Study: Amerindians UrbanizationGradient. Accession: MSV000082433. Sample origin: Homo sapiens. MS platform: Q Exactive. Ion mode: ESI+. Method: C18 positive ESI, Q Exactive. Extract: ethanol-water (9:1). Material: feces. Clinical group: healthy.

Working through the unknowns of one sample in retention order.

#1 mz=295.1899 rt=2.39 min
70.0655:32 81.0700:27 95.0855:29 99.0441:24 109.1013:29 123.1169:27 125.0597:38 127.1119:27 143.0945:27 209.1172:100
Fragments with one fitting formula: 123.1169 C9H15+, 109.1013 C8H13+, 95.0855 C7H11+, 81.0700 C6H9+, 70.0655 C4H8N+. No confident formula. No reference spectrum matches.

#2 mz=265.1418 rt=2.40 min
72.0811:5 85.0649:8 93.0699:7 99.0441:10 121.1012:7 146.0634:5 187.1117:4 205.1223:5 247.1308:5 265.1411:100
Losses from the precursor: H2O to 247.1308. Fragments with one fitting formula: 93.0699 C7H9+, 72.0811 C4H10N+. No confident formula. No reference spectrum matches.

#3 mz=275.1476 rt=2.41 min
67.0546:32[C5H7+] 93.0699:12[C7H9+] 95.0856:15[C7H11+] 109.1012:85[C8H13+] 119.0856:16[C9H11+] 137.0961:15[C9H13O+] 155.1067:36[C9H15O2+] 173.1174:100[C9H17O3+] 189.1273:17 275.1462:42[C13H23O6+ precursor]
Best ion formula, uncertain: C13H23O6+.

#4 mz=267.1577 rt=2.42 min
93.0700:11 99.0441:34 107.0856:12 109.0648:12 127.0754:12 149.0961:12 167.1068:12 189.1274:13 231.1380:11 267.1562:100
Fragments with one fitting formula: 107.0856 C8H11+, 93.0700 C7H9+. No confident formula. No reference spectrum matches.

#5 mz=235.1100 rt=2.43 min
147.0916:12[C9H11N2+ loss of C3H4O3] 161.1073:4[C10H13N2+ loss of C2H2O3] 175.0755:3[C11H11O2+ loss of CH4N2O] 189.1026:12[C11H13N2O+ loss of CH2O2] 191.0815:50[C10H11N2O2+ loss of C2H4O] 217.0975:75[C12H13N2O2+ loss of H2O] 218.1008:3 235.1080:100[C12H15N2O3+ precursor]
Likely formula C12H14N2O3 ([M+H]+, ion C12H15N2O3+).

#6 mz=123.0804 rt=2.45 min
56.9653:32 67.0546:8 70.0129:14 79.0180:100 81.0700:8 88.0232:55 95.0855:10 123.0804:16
Likely formula C8H10O ([M+H]+, ion C8H11O+).

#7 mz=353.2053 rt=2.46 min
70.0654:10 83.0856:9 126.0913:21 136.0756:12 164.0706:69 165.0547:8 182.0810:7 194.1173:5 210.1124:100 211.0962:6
Fragments with one fitting formula: 83.0856 C6H11+, 70.0654 C4H8N+. Candidate ion formulas, none certain: C18H29N2O5+ (score 0.13, explains 88%). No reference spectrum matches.

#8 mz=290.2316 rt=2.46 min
99.0441:13[C5H7O2+] 109.1012:58[C8H13+] 123.0804:17 127.1117:64[C8H15O+] 133.1012:24 151.1118:33[C10H15O+] 181.0495:16 191.1429:16[C13H19O+ loss of C2H13NO3] 209.1536:50[C13H21O2+ loss of C2H11NO2] 227.1643:100[C13H23O3+ loss of C2H9NO]
Likely formula C15H28O4 ([M+NH4]+, ion C15H32NO4+).

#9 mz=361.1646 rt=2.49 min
137.0598:8[C8H9O2+] 151.0755:9[C9H11O2+] 161.0598:10[C10H9O2+] 163.0754:9[C10H11O2+] 167.0703:24[C9H11O3+] 181.0496:100[C9H9O4+] 181.0855:39[C10H13O3+] 189.0910:31[C12H13O2+] 257.1169:8[C16H17O3+] 285.1117:12[C17H17O4+ loss of C3H8O2]
Likely formula C20H24O6 ([M+H]+, ion C20H25O6+).

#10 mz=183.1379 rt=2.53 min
71.0495:26[C4H7O+] 89.0598:22 95.0856:58[C7H11+ loss of C4H8O2] 123.0441:23 123.1168:79[C9H15+ loss of C2H4O2] 125.0961:24 141.1273:30[C9H17O+ loss of C2H2O] 142.0645:41 151.0698:100 160.0751:29
Likely formula C11H18O2 ([M+H]+, ion C11H19O2+).

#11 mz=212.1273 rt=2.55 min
70.0654:65[C4H8N+] 83.0856:11[C6H11+] 91.0542:14[C7H7+] 112.0869:34 124.1121:14[C8H14N+ loss of C3H4O3] 126.0913:15[C7H12NO+ loss of C4H6O2] 138.1277:18[C9H16N+ loss of C2H2O3] 152.1069:13[C9H14NO+ loss of C2H4O2] 166.1227:22[C10H16NO+ loss of CH2O2] 194.1175:100[C11H16NO2+ loss of H2O]
Likely formula C11H17NO3 ([M+H]+, ion C11H18NO3+).

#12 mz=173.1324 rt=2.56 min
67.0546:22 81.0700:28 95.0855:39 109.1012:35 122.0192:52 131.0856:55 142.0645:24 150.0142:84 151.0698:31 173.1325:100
Best ion formula, uncertain: C13H17+.

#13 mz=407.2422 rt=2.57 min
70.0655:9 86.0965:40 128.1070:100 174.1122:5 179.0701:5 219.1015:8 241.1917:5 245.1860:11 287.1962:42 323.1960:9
Fragments with one fitting formula: 86.0965 C5H12N+, 70.0655 C4H8N+. No confident formula. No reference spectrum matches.

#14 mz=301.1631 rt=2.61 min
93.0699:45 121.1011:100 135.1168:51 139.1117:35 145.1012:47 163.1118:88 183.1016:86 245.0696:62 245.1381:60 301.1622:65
Losses from the precursor: C6H10O5 to 139.1117. Fragments with one fitting formula: 145.1012 C11H13+, 135.1168 C10H15+, 93.0699 C7H9+. No confident formula. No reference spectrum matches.

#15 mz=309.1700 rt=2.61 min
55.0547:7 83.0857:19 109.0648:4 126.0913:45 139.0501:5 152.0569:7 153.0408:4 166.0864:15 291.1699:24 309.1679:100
Fragments with one fitting formula: 83.0857 C6H11+, 55.0547 C4H7+. No confident formula. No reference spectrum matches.

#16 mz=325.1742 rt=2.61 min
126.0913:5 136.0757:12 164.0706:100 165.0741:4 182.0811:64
Candidate ion formulas, none certain: C16H25N2O5+ (score 0.18, explains 88%). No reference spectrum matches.

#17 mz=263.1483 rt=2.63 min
55.0547:15[C4H7+] 67.0546:11[C5H7+] 83.0856:21[C6H11+] 97.1012:79[C7H13+] 107.0855:20[C8H11+] 125.0961:100 171.1015:19[C9H15O3+ loss of C3H8O3] 189.1120:78[C9H17O4+ loss of C3H6O2] 227.1279:85[C12H19O4+ loss of 2 H2O] 245.1382:52[C12H21O5+ loss of H2O]
Likely the lipid MG 9:1;O2 (C12H22O6, [M+H]+).

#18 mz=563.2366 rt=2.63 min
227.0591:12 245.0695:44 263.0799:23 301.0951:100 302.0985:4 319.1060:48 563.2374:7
Candidate ion formulas, none certain: C29H36N2NaO8+ (score 0.12, explains 100%). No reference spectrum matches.

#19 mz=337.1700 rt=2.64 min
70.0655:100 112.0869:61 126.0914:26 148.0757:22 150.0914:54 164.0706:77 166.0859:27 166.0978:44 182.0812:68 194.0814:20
Fragments with one fitting formula: 70.0655 C4H8N+. Candidate ion formulas, none certain: C12H25N4O7+ (score 0.15, explains 97%). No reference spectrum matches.

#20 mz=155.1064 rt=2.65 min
67.0546:71[C5H7+ loss of C4H8O2] 71.0495:37[C4H7O+ loss of C5H8O] 72.9374:49 95.0492:62[C6H7O+ loss of C3H8O] 95.0855:100[C7H11+ loss of C2H4O2] 109.0649:51[C7H9O+ loss of C2H6O] 109.1012:81[C8H13+ loss of CH2O2] 113.9637:99 131.9743:57 155.1067:49[C9H15O2+ precursor]
Likely formula C9H14O2 ([M+H]+, ion C9H15O2+).
Candidates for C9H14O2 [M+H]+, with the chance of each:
  5-pent-1-enyloxolan-2-one, CCCC=CC1CCC(=O)O1: 0.21
  something else: 0.79

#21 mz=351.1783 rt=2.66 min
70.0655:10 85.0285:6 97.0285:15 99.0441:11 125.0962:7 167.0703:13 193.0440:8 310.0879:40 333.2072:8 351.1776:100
Fragments with one fitting formula: 85.0285 C4H5O2+, 70.0655 C4H8N+. No confident formula. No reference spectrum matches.

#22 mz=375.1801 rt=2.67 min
151.0754:6[C9H11O2+] 161.0597:6[C10H9O2+] 167.0703:10[C9H11O3+] 177.0911:100[C11H13O2+] 178.0945:5 193.0859:51[C11H13O3+] 195.1015:9[C11H15O3+] 221.1173:7[C13H17O3+]
Likely formula C21H26O6 ([M+H]+, ion C21H27O6+).
Candidates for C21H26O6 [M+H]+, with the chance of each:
  Hexahydrocurcumin, COc1cc(CCC(=O)CC(O)CCc2ccc(O)c(OC)c2)ccc1O: 0.05
  CC=Cc1cc(OC)c(O)c(C(CO)Cc2cc(OC)c(O)c(OC)c2)c1: 0.04
  COc1cc(C2Oc3c(OC)cc(CCCO)cc3C2C)cc(OC)c1O (in silico): 0.04
  something else: 0.87

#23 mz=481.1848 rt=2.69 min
137.0597:100[C8H9O2+] 265.0856:9[C17H13O3+] 285.1116:11[C17H17O4+] 297.1115:11[C18H17O4+]
Best ion formula, uncertain: C27H29O8+.

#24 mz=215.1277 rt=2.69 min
67.0546:11[C5H7+] 91.0542:20[C7H7+] 105.0699:13[C8H9+] 107.0855:16[C8H11+] 109.1012:32[C8H13+] 133.1011:100 151.1117:62[C10H15O+ loss of CH2O2 + H2O] 161.0961:19[C11H13O+ loss of 3 H2O] 179.1066:18[C11H15O2+ loss of 2 H2O] 215.1277:36[C11H19O4+ precursor]
A weak lead: FA 11:2;O2, C11H18O4, [M+H]+.

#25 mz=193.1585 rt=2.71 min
105.0699:60[C8H9+ loss of C5H12O] 107.0856:38[C8H11+ loss of C5H10O] 109.1012:47[C8H13+ loss of C5H8O] 119.0856:60[C9H11+ loss of C4H10O] 133.0648:47 133.1011:89 135.1168:100[C10H15+ loss of C3H6O] 161.0598:62 175.1483:47[C13H19+ loss of H2O] 193.1582:56[C13H21O+ precursor]
Likely formula C13H20O ([M+H]+, ion C13H21O+).
Candidates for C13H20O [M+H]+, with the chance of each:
  Ionone, CC(=O)C=CC1C(C)=CCCC1(C)C: 0.09
  1-(3-methyl-6-prop-1-en-2-ylcyclohex-2-en-1-yl)propan-2-one, C=C(C)C1CCC(C)=CC1CC(C)=O: 0.05
  pseudoionone, CC(=O)C=CC=C(C)CCC=C(C)C: 0.04
  something else: 0.82

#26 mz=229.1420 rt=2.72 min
57.0340:10[C3H5O+] 67.0546:43[C5H7+] 81.0700:8[C6H9+] 83.0857:7[C6H11+] 95.0855:7[C7H11+] 109.1012:84[C8H13+] 119.0856:9[C9H11+] 155.1067:9[C9H15O2+ loss of C3H6O2] 173.1173:24[C9H17O3+ loss of C3H4O] 229.1418:100[C12H21O4+ precursor]
Likely formula C12H20O4 ([M+H]+, ion C12H21O4+). This scan alone may not settle the call.

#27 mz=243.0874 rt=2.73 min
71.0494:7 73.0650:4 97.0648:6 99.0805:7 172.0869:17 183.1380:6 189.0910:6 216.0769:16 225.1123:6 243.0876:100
Best ion formula, uncertain: C12H11N4O2+. This scan alone may not settle the call.

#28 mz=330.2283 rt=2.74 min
95.0855:34[C7H11+] 137.0598:56[C8H9O2+] 151.0755:95[C9H11O2+] 155.1067:100[C9H15O2+] 189.0910:35 209.1170:36 227.1071:33 255.1015:28 267.1588:48[C15H23O4+ loss of C2H9NO] 287.1274:33
Likely formula C17H28O5 ([M+NH4]+, ion C17H32NO5+). This scan alone may not settle the call.
Candidates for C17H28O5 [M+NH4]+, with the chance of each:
  Arteether, CCOC1OC2OC3(C)CCC4C(C)CCC(C1C)C24OO3: 0.11
  something else: 0.89

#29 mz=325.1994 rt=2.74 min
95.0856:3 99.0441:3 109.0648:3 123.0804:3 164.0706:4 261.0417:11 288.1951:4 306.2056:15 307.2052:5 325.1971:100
Fragments with one fitting formula: 95.0856 C7H11+. No confident formula. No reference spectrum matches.

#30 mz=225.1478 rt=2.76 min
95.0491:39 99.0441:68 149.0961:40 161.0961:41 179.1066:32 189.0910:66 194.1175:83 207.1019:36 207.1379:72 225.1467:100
Losses from the precursor: H2O to 207.1379, C2H6O to 179.1066. No confident formula. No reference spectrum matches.

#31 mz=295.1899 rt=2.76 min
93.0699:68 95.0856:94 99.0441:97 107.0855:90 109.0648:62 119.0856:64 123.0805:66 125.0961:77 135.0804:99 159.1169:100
Fragments with one fitting formula: 159.1169 C12H15+, 119.0856 C9H11+, 107.0855 C8H11+, 95.0856 C7H11+, 93.0699 C7H9+. No confident formula. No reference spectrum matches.

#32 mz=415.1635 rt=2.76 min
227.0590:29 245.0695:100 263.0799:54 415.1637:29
Candidate ion formulas, none certain: C16H33O8P2+ (score 0.09, explains 100%). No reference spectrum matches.

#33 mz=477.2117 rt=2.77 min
71.0495:13[C4H7O+] 85.0285:17[C4H5O2+] 137.0597:100[C8H9O2+] 151.0754:30[C9H11O2+] 163.0752:12[C10H11O2+] 175.0754:31[C11H11O2+] 177.0546:11[C10H9O3+] 189.0910:13[C12H13O2+] 195.1015:18[C11H15O3+] 367.1539:16[C22H23O5+]
Likely formula C25H32O9 ([M+H]+, ion C25H33O9+).

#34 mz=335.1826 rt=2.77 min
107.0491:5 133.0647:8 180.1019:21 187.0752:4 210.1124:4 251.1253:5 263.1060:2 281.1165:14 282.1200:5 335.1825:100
Composition C17H28NaO5+; not identified further. This scan alone may not settle the call.
